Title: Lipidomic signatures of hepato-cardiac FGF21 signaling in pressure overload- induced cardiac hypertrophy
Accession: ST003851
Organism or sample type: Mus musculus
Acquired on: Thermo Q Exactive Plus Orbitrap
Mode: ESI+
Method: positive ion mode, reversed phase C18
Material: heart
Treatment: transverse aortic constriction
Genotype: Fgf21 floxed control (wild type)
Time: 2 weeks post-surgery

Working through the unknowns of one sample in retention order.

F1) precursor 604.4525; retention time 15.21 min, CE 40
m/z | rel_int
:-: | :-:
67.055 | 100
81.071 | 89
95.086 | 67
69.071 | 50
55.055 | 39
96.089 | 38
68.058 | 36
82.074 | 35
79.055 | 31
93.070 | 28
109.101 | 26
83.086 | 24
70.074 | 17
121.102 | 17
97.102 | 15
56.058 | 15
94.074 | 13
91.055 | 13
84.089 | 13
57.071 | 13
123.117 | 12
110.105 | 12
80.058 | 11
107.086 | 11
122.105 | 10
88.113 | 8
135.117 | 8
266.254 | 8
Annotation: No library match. Formula candidates: C36H62NO6+ 0.16. By mass alone: 135.117 C10H15+, 123.117 C9H15+, 121.102 C9H13+, 109.101 C8H13+, 107.086 C8H11+, 97.102 C7H13+, 95.086 C7H11+, 93.070 C7H9+, 91.055 C7H7+, 88.113 C5H14N+, 83.086 C6H11+, 81.071 C6H9+, 79.055 C6H7+, 69.071 C5H9+, 67.055 C5H7+, 57.071 C4H9+, 55.055 C4H7+. The spectrum may be mixed.

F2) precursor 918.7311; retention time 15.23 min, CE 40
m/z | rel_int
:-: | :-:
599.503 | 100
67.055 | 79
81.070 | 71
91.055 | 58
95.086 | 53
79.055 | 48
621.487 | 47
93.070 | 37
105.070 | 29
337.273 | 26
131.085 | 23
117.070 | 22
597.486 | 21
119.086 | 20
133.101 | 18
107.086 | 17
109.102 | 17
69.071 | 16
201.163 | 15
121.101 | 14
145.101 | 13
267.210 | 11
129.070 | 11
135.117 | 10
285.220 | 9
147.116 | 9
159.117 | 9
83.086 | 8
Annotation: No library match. No confident formula. By mass alone: 159.117 C12H15+, 147.116 C11H15+, 145.101 C11H13+, 135.117 C10H15+, 133.101 C10H13+, 131.085 C10H11+, 129.070 C10H9+, 121.101 C9H13+, 119.086 C9H11+, 117.070 C9H9+, 109.102 C8H13+, 107.086 C8H11+, 105.070 C8H9+, 95.086 C7H11+, 93.070 C7H9+, 91.055 C7H7+, 83.086 C6H11+, 81.070 C6H9+, 79.055 C6H7+, 69.071 C5H9+, 67.055 C5H7+. Commonly read as 91.055 (benzyl or tropylium), though other structures fit. The spectrum may be mixed.

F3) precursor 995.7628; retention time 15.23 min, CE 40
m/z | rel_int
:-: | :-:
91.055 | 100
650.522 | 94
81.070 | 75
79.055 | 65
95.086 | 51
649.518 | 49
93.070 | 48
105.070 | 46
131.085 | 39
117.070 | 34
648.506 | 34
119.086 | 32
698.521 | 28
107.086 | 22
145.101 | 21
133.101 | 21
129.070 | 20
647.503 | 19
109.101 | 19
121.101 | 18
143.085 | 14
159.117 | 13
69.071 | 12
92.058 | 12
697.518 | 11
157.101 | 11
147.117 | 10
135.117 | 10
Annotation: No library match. No confident formula. By mass alone: 159.117 C12H15+, 157.101 C12H13+, 147.117 C11H15+, 145.101 C11H13+, 143.085 C11H11+, 135.117 C10H15+, 133.101 C10H13+, 131.085 C10H11+, 129.070 C10H9+, 121.101 C9H13+, 119.086 C9H11+, 117.070 C9H9+, 109.101 C8H13+, 107.086 C8H11+, 105.070 C8H9+, 95.086 C7H11+, 93.070 C7H9+, 91.055 C7H7+, 81.070 C6H9+, 79.055 C6H7+, 69.071 C5H9+. Commonly read as 91.055 (benzyl or tropylium), though other structures fit. The spectrum may be mixed.

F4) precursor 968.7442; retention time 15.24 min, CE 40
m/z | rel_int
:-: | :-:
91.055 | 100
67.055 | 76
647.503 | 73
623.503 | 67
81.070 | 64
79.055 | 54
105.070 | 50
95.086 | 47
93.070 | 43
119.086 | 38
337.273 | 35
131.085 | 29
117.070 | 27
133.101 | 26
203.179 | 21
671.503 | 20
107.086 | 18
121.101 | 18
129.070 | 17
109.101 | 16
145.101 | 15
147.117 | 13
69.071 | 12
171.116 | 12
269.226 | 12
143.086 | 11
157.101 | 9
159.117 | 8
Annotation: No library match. No confident formula. By mass alone: 159.117 C12H15+, 157.101 C12H13+, 147.117 C11H15+, 145.101 C11H13+, 143.086 C11H11+, 133.101 C10H13+, 131.085 C10H11+, 129.070 C10H9+, 121.101 C9H13+, 119.086 C9H11+, 117.070 C9H9+, 109.101 C8H13+, 107.086 C8H11+, 105.070 C8H9+, 95.086 C7H11+, 93.070 C7H9+, 91.055 C7H7+, 81.070 C6H9+, 79.055 C6H7+, 69.071 C5H9+, 67.055 C5H7+. Commonly read as 91.055 (benzyl or tropylium), though other structures fit. The spectrum may be mixed.

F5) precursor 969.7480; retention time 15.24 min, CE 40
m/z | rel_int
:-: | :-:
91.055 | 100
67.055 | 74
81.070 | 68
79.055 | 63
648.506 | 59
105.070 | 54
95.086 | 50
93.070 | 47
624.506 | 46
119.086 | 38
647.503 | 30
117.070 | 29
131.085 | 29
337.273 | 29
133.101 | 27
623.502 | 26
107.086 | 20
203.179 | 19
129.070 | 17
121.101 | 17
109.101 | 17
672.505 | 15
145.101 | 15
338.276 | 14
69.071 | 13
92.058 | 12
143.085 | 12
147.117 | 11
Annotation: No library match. No confident formula. By mass alone: 147.117 C11H15+, 145.101 C11H13+, 143.085 C11H11+, 133.101 C10H13+, 131.085 C10H11+, 129.070 C10H9+, 121.101 C9H13+, 119.086 C9H11+, 117.070 C9H9+, 109.101 C8H13+, 107.086 C8H11+, 105.070 C8H9+, 95.086 C7H11+, 93.070 C7H9+, 91.055 C7H7+, 81.070 C6H9+, 79.055 C6H7+, 69.071 C5H9+, 67.055 C5H7+. Commonly read as 91.055 (benzyl or tropylium), though other structures fit. The spectrum may be mixed.

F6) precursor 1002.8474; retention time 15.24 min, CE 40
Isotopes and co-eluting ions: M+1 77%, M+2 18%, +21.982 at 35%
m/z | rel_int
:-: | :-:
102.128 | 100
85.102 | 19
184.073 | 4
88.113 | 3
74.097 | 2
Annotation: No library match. No confident formula. By mass alone: 102.128 C6H16N+, 85.102 C6H13+.

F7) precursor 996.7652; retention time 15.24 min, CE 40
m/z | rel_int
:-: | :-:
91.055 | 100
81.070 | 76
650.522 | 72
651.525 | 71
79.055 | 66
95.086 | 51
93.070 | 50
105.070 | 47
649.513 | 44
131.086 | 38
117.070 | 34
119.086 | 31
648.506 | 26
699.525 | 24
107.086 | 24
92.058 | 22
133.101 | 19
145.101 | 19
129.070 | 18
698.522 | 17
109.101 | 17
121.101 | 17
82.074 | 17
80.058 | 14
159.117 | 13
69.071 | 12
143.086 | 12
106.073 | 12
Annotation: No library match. No confident formula. By mass alone: 159.117 C12H15+, 145.101 C11H13+, 143.086 C11H11+, 133.101 C10H13+, 131.086 C10H11+, 129.070 C10H9+, 121.101 C9H13+, 119.086 C9H11+, 117.070 C9H9+, 109.101 C8H13+, 107.086 C8H11+, 105.070 C8H9+, 95.086 C7H11+, 93.070 C7H9+, 91.055 C7H7+, 81.070 C6H9+, 79.055 C6H7+, 69.071 C5H9+. Commonly read as 91.055 (benzyl or tropylium), though other structures fit. The spectrum may be mixed.

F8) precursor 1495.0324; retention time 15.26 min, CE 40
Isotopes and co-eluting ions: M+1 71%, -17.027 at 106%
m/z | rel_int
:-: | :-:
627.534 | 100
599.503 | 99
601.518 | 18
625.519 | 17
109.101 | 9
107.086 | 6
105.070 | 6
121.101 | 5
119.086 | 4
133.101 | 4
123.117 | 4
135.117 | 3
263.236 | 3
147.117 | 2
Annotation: Best ion formula, uncertain: C83H150NO17P2+. Much of the strong signal is not assigned to this ion.

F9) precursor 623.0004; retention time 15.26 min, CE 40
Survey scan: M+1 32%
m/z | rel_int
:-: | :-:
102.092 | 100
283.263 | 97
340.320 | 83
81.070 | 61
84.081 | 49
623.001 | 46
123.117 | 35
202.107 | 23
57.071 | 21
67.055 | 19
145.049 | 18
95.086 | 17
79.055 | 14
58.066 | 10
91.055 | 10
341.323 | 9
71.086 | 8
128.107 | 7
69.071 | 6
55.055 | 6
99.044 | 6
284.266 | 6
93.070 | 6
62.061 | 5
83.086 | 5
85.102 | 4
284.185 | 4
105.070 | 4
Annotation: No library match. No confident formula. By mass alone: 123.117 C9H15+, 95.086 C7H11+, 93.070 C7H9+, 91.055 C7H7+, 84.081 C5H10N+, 83.086 C6H11+, 81.070 C6H9+, 79.055 C6H7+, 71.086 C5H11+, 69.071 C5H9+, 67.055 C5H7+, 62.061 C2H8NO+, 58.066 C3H8N+, 57.071 C4H9+, 55.055 C4H7+. Commonly read as 84.081 (lysine or pipecolate immonium), though other structures fit.

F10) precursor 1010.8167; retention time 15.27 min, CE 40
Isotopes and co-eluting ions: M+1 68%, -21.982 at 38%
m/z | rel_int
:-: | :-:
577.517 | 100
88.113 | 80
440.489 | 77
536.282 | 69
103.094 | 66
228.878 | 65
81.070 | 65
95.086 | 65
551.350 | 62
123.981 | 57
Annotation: Best ion formula, uncertain: C66H108NO6+.

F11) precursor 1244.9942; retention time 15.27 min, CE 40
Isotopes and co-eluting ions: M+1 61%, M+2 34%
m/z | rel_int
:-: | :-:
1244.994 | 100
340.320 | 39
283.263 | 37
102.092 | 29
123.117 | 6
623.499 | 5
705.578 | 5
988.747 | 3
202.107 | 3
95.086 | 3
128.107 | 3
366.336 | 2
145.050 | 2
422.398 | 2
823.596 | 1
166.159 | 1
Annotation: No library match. No confident formula. By mass alone: 123.117 C9H15+, 95.086 C7H11+.

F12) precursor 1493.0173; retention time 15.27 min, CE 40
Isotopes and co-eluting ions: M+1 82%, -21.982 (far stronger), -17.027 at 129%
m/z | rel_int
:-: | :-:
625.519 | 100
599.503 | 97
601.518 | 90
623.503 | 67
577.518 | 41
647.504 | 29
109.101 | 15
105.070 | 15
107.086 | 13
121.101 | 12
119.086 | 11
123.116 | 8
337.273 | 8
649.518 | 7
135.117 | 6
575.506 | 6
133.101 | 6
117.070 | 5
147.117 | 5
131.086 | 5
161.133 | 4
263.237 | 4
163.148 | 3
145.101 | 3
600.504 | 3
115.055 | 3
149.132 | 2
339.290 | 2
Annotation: Best ion formula, uncertain: C83H148NO17P2+. Much of the strong signal is not assigned to this ion.

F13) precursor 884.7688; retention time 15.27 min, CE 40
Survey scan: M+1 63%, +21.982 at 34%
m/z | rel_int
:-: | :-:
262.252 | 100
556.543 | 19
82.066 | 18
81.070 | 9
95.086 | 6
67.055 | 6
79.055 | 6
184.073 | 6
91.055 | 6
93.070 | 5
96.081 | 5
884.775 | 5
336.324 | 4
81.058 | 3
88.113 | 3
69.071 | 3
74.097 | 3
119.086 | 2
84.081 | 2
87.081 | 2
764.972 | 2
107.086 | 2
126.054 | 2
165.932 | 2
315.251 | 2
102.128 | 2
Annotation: Likely the lipid HexCer 50:3;O2 (C56H105NO8, [M+H-2H2O]+).
Peak assignments: 884.775 = C56H102NO6+ (precursor); 262.252 = C18H32N+; 96.081 = C6H10N+; 95.086 = C7H11+; 93.070 = C7H9+; 91.055 = C7H7+; 82.066 = C5H8N+; 81.070 = C6H9+; 79.055 = C6H7+; 67.055 = C5H7+

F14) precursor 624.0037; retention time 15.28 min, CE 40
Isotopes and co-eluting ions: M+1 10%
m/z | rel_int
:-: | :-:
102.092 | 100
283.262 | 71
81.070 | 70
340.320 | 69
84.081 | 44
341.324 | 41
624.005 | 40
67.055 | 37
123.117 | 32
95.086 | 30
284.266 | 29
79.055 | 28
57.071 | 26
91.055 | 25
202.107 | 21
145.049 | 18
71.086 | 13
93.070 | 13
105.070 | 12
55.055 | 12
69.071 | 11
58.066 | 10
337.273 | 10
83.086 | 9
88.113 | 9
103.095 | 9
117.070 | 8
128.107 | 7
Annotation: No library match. No confident formula. By mass alone: 123.117 C9H15+, 117.070 C9H9+, 105.070 C8H9+, 95.086 C7H11+, 93.070 C7H9+, 91.055 C7H7+, 88.113 C5H14N+, 84.081 C5H10N+, 83.086 C6H11+, 81.070 C6H9+, 79.055 C6H7+, 71.086 C5H11+, 69.071 C5H9+, 67.055 C5H7+, 58.066 C3H8N+, 57.071 C4H9+, 55.055 C4H7+. Commonly read as 91.055 (benzyl or tropylium), 84.081 (lysine or pipecolate immonium), though other structures fit.

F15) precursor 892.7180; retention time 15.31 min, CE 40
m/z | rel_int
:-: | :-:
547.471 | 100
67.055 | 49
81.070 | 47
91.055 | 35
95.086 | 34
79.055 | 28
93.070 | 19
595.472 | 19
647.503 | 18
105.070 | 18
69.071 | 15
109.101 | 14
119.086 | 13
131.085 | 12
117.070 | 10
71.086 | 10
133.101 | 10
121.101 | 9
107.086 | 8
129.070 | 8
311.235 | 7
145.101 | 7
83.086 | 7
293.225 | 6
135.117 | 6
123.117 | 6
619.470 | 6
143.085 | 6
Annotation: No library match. No confident formula. By mass alone: 145.101 C11H13+, 143.085 C11H11+, 135.117 C10H15+, 133.101 C10H13+, 131.085 C10H11+, 129.070 C10H9+, 123.117 C9H15+, 121.101 C9H13+, 119.086 C9H11+, 117.070 C9H9+, 109.101 C8H13+, 107.086 C8H11+, 105.070 C8H9+, 95.086 C7H11+, 93.070 C7H9+, 91.055 C7H7+, 83.086 C6H11+, 81.070 C6H9+, 79.055 C6H7+, 71.086 C5H11+, 69.071 C5H9+, 67.055 C5H7+. Commonly read as 91.055 (benzyl or tropylium), though other structures fit. The spectrum may be mixed.
